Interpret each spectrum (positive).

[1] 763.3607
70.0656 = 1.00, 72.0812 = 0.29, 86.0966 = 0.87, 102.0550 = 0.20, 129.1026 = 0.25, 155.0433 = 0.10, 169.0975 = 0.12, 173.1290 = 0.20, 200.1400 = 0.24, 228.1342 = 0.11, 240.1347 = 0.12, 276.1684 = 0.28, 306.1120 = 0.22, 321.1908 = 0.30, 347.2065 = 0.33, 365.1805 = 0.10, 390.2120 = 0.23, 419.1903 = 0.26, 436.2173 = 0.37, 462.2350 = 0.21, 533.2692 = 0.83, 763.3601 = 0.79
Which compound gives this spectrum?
Small ions: 173.1290 C8H17N2O2+, 169.0975 C8H13N2O2+, 102.0550 C4H8NO2+, 86.0966 C5H12N+, 72.0812 C4H10N+, 70.0656 C4H8N+. Elutes at 2.4 min.

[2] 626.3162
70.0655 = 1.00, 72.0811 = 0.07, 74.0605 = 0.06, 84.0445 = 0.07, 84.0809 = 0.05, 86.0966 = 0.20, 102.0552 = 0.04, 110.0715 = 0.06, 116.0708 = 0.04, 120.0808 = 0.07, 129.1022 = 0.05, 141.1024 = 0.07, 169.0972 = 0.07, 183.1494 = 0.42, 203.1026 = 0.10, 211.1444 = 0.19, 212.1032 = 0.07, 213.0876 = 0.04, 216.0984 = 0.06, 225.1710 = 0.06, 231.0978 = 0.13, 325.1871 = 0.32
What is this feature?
Small ions: 141.1024 C7H13N2O+, 120.0808 C8H10N+, 110.0715 C5H8N3+, 86.0966 C5H12N+, 84.0809 C5H10N+, 84.0445 C4H6NO+, 74.0605 C3H8NO+, 72.0811 C4H10N+, 70.0655 C4H8N+. Elutes at 2.4 min.

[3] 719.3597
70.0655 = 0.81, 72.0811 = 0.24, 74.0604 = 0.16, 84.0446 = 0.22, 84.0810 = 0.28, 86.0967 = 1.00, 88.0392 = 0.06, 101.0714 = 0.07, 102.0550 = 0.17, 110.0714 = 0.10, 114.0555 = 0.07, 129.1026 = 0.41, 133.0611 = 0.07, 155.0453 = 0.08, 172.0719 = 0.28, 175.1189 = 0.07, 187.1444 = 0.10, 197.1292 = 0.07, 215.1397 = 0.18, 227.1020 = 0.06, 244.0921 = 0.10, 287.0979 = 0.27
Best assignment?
Tentative composition C29H51N8O13+. Confidence 0.69. Elutes at 2.5 min.
Peaks:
- 70.0655 C4H8N+
- 72.0811 C4H10N+
- 74.0604 C3H8NO+
- 84.0446 C4H6NO+
- 84.0810 C5H10N+
- 86.0967 C5H12N+
- 88.0392 C3H6NO2+
- 101.0714 C4H9N2O+
- 102.0550 C4H8NO2+
- 110.0714 C5H8N3+
- 114.0555 C5H8NO2+
- 133.0611 C4H9N2O3+
- 155.0453 C6H7N2O3+
- 172.0719 C6H10N3O3+
- 175.1189 C6H15N4O2+
- 187.1444 C9H19N2O2+
- 197.1292 C10H17N2O2+
- 215.1397 C10H19N2O3+

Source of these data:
Organism: Mus musculus
MS platform: Q Exactive
Preparation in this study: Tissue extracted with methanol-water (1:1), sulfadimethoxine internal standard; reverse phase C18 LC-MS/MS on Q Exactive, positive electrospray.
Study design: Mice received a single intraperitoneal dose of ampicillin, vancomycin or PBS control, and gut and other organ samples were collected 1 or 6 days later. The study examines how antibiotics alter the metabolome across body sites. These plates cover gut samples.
Material: jejunum
Extract: methanol-water (1:1)
Method: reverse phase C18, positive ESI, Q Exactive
Data set: ABX 3D Mouse Plates 1-16
